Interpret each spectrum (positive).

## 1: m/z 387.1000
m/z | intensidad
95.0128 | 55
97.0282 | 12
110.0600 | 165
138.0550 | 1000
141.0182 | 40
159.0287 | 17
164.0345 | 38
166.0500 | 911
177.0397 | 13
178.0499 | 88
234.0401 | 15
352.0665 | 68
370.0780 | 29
By mass alone: 138.0550 C7H8NO2+, 110.0600 C6H8NO+, 95.0128 C5H3O2+. Candidate ion formulas, none certain: C13H20N2NaO10+ 0.31. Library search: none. RT 0.9 min.

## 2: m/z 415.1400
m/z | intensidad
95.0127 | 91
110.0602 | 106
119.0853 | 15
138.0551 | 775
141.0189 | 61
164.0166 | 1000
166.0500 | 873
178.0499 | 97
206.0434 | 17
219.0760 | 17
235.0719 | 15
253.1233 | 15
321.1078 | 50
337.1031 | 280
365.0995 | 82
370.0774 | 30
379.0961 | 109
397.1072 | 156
By mass alone: 141.0189 C6H5O4+, 138.0551 C7H8NO2+, 110.0602 C6H8NO+, 95.0127 C5H3O2+. No confident formula. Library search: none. RT 0.9 min.

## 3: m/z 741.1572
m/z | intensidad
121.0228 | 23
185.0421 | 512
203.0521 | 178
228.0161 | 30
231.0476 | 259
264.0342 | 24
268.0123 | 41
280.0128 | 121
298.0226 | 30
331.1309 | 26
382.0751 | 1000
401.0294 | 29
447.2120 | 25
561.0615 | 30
Best ion formula, uncertain: C28H34N2NaO20+. Another ion of the same compound would help confirm this. (p = 0.77). RT 0.9 min.
Peaks: 382.0751 = C14H17NNaO10+ | 231.0476 = C7H12NaO7+ | 203.0521 = C6H12NaO6+ | 185.0421 = C6H10NaO5+

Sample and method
Sample origin: Zea mays, Bacillus subtilis
Mass spectrometer: Q-Exactive
Preparation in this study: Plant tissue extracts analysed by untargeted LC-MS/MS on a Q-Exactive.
Material: sprout
Time: time point T4
Project: Corn Time Laps II
Tags: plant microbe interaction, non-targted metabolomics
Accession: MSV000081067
